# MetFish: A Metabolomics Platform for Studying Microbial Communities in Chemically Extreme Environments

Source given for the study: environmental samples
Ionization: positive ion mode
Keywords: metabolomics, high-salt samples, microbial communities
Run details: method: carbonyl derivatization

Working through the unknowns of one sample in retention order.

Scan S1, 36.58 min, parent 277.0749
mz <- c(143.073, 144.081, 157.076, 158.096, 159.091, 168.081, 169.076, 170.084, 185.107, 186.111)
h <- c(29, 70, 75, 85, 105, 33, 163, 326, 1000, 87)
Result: Probably not a sample metabolite as such: calcium adduct ion, CaC14H13N4+.

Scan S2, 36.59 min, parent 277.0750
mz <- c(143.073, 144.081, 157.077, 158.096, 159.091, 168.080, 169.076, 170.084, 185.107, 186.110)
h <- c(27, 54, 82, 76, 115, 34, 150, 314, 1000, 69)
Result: Probably not a sample metabolite as such: calcium adduct ion, CaC14H13N4+.

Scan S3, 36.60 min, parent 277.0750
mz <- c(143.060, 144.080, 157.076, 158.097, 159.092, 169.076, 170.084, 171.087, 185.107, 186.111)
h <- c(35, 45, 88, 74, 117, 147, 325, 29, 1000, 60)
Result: Probably not a sample metabolite as such: calcium adduct ion, CaC14H13N4+.

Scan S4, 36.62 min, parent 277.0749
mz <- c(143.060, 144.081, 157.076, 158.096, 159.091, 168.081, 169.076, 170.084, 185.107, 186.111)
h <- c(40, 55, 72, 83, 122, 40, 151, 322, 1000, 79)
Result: Probably not a sample metabolite as such: calcium adduct ion, CaC14H13N4+.

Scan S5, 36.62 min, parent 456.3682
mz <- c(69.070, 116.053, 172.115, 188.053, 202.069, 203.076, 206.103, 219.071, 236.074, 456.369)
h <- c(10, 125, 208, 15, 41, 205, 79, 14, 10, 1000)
annotation <- c("C5H9+", "C5H10NS+", "C9H18NS+", NA, NA, NA, "C9H20NS2+", NA, NA, "C27H54NS2+ (precursor)")
Result: Best ion formula, uncertain: C27H54NS2+.
Possible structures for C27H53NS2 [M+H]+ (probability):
- CCCCCCCCC=CCCCCCCCCSC(=S)N(CCCC)CCCC (in silico), p=0.19
- other, p=0.81

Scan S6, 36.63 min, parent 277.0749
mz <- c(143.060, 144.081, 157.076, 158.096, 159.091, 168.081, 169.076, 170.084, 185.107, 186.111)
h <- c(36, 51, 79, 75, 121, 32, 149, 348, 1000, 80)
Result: Probably not a sample metabolite as such: calcium adduct ion, CaC14H13N4+.

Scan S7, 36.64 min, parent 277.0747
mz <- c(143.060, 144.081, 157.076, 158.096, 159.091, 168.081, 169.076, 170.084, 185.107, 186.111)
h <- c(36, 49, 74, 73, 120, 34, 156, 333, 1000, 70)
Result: Probably not a sample metabolite as such: calcium adduct ion, CaC14H13N4+.

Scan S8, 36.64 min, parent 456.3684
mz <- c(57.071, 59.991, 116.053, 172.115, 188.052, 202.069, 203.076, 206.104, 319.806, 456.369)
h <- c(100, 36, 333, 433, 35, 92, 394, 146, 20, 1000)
annotation <- c("C4H9+", "CH2NS+", "C5H10NS+", "C9H18NS+", NA, NA, NA, "C9H20NS2+", NA, "C27H54NS2+ (precursor)")
Result: Best ion formula, uncertain: C27H54NS2+.
Possible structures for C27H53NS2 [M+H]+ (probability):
- CCCCCCCCC=CCCCCCCCCSC(=S)N(CCCC)CCCC (in silico), p=0.19
- other, p=0.81
